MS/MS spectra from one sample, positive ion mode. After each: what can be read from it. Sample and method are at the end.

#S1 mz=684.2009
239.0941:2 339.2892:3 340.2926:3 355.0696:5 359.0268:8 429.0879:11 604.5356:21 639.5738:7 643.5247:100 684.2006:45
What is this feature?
Likely siloxane background ion. It comes off at 8.1 min.

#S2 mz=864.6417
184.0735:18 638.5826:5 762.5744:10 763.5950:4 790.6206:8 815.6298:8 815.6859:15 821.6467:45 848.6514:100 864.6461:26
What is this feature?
Composition C50H91NO8P+; not identified further. It comes off at 7.9 min.

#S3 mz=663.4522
149.0222:40 167.0331:8 191.0693:4 209.0786:5 279.1561:4 327.0775:1 383.1464:3 391.2837:9 413.2669:10 439.2008:7[C26H32O4P+] 495.2641:27[C30H40O4P+] 506.3672:1 551.3265:31[C34H48O4P+] 607.3884:43[C38H56O4P+] 663.4509:100[precursor]
Best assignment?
Likely Tris(2,4-di-tert-butylphenyl)phosphate, CC(C)(C)c1ccc(OP(=O)(Oc2ccc(C(C)(C)C)cc2C(C)(C)C)Oc2ccc(C(C)(C)C)cc2C(C)(C)C)c(C(C)(C)C)c1 (C42H63O4P, [M+H]+). Likely class: Organic phosphoric acids and derivatives. It comes off at 7.7 min.
Candidates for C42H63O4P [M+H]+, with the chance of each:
  Tris(2,4-di-tert-butylphenyl)phosphate, CC(C)(C)c1ccc(OP(=O)(Oc2ccc(C(C)(C)C)cc2C(C)(C)C)Oc2ccc(C(C)(C)C)cc2C(C)(C)C)c(C(C)(C)C)c1 (88%)
  none of these (12%)

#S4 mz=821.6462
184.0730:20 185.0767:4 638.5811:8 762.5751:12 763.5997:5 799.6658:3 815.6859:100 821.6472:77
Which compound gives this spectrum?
Best ion formula, uncertain: C46H91N2NaO6P+. A better scan would help confirm this. It comes off at 7.9 min.

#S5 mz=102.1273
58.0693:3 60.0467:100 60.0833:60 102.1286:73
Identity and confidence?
Best ion formula, uncertain: C6H16N+. Some main peaks are unassigned, so the spectrum may be mixed. It comes off at 7.9 min.

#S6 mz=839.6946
184.0730:39[C5H15NO4P+] 824.6519:15 827.6968:100 835.6616:2 839.6962:92[precursor]
Which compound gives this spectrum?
Tentatively the lipid SM 44:3;O2 (C49H95N2O6P, [M+H]+). It comes off at 8.1 min.

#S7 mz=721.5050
59.0629:13 149.0224:6 209.0788:2 279.1582:2 383.1400:3 391.2810:6 413.2647:6 439.2000:10[C26H32O4P+] 495.2624:41[C30H40O4P+] 551.3251:34[C34H48O4P+] 580.5365:10 607.3885:45[C38H56O4P+] 663.4487:92[C42H64O4P+] 721.5040:100[precursor]
What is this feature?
Best ion formula, uncertain: C44H70N2O4P+. Another ion of the same compound would help confirm this. It comes off at 7.7 min.

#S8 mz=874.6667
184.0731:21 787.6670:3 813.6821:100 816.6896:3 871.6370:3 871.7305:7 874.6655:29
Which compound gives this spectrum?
Best ion formula, uncertain: C52H93NO7P+. It comes off at 7.9 min.

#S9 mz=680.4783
439.2016:3 495.2649:16[C30H40O4P+] 551.3271:19[C34H48O4P+] 607.3895:28[C38H56O4P+] 663.4512:100[C42H64O4P+] 680.4786:9[precursor]
Which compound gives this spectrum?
Likely Tris(2,4-di-tert-butylphenyl)phosphate, CC(C)(C)c1ccc(OP(=O)(Oc2ccc(C(C)(C)C)cc2C(C)(C)C)Oc2ccc(C(C)(C)C)cc2C(C)(C)C)c(C(C)(C)C)c1 (C42H63O4P, [M+NH4]+). Likely class: Organic phosphoric acids and derivatives. It comes off at 7.7 min.
Candidates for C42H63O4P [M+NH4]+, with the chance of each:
  Tris(2,4-di-tert-butylphenyl)phosphate, CC(C)(C)c1ccc(OP(=O)(Oc2ccc(C(C)(C)C)cc2C(C)(C)C)Oc2ccc(C(C)(C)C)cc2C(C)(C)C)c(C(C)(C)C)c1 (73%)
  tris(3,5-ditert-butylphenyl) phosphate, CC(C)(C)c1cc(OP(=O)(Oc2cc(C(C)(C)C)cc(C(C)(C)C)c2)Oc2cc(C(C)(C)C)cc(C(C)(C)C)c2)cc(C(C)(C)C)c1 (4%)
  none of these (23%)

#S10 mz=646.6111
149.0227:3 209.0803:3 250.2523:3 262.2517:32[C18H32N+] 264.2668:19[C18H34N+] 279.1622:3 280.2650:4 282.2773:3 391.2822:12 413.2637:49 449.2717:2 449.3341:7 589.4561:4 589.5271:82 610.5888:8[C42H76NO+] 628.6000:100[C42H78NO2+] 646.6090:28[precursor]
What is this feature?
Tentatively the lipid Cer 42:3;O2 (C42H79NO3, [M+H]+). It comes off at 8.2 min.

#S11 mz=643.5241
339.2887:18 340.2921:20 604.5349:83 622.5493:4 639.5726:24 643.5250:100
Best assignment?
Best ion formula, uncertain: C39H72NaO5+. A better scan would help confirm this. It comes off at 8.1 min.

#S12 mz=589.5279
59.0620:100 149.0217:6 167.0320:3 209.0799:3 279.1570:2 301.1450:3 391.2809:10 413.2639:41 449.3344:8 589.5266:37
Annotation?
Composition C37H69N2O3+; not identified further. Another ion of the same compound would help confirm this. Some main peaks are unassigned, so the spectrum may be mixed. It comes off at 8.2 min.

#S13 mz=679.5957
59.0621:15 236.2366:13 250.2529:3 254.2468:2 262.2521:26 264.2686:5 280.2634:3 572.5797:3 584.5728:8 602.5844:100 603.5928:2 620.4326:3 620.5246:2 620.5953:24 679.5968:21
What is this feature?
Likely inorganic or metal-containing ion. A better scan would help confirm this. It comes off at 8.1 min.

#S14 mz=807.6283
184.0722:4 185.0759:1 239.0944:1 299.0606:1 311.2559:2 313.2724:5 337.2728:4 339.2886:2 355.0692:4 373.0781:1 415.1248:1 418.9951:1 504.3438:1 575.5009:15 593.5152:1 610.1810:15 610.5366:8 624.5663:11 748.5568:20[C42H80NNaO6P+] 788.6135:1 807.6310:100[precursor]
Identity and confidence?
Best ion formula, uncertain: C45H89N2NaO6P+. A better scan would help confirm this. It comes off at 7.6 min.

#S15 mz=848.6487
184.0725:18[C5H15NO4P+] 789.6158:1 790.6197:9[C48H87O6P+•] 822.6349:40[C48H89NO7P+] 848.6505:100[precursor]
Best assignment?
Likely formula C50H90NO7P ([M+H]+, ion C50H91NO7P+). It comes off at 7.7 min.

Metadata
Sample origin: Homo sapiens
Material: plasma
Data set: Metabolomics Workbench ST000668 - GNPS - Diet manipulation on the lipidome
